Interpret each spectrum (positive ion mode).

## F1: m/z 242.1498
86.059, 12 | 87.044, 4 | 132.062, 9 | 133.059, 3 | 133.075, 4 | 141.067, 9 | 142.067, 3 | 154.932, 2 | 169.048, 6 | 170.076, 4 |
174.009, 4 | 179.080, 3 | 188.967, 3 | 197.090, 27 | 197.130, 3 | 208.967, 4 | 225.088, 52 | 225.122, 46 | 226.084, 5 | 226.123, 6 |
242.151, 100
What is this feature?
Best ion formula, uncertain: C11H20N3O3+. This spectrum alone may not be enough to confirm it. Retention time: 31 s.

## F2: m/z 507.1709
219.064, 4 | 226.084, 4 | 235.128, 6 = C9H19N2O5+ | 262.091, 5 = C10H16NO7+ | 262.889, 4 | 265.014, 4 | 265.078, 100 | 266.080, 12 | 267.050, 11 | 321.013, 6 |
325.123, 6 | 326.985, 6 | 365.109, 5 | 404.090, 6 | 471.139, 5 | 488.790, 4
What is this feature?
Best ion formula, uncertain: C20H28N4NaO10+. This ion alone may not settle the call. Retention time: 52 s.

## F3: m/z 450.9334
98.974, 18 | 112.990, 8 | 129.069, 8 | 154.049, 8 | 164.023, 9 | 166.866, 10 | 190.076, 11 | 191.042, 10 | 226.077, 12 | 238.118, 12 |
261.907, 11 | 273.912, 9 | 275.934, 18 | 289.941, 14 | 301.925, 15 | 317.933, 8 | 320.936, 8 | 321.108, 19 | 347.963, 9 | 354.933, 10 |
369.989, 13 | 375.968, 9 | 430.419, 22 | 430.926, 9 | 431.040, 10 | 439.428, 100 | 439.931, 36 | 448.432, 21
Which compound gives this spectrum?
Small ions: 129.069 C10H9+. Retention time: 119 s.

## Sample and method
Source: Homo sapiens
Acquired on: maXis
Study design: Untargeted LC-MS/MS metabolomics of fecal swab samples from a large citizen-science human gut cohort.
Material: feces
Clinical group: unhealthy (not otherwise specified)
Extract: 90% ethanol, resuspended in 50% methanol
Project: AmericanGut3K dataset
Tags: Fecal
Repository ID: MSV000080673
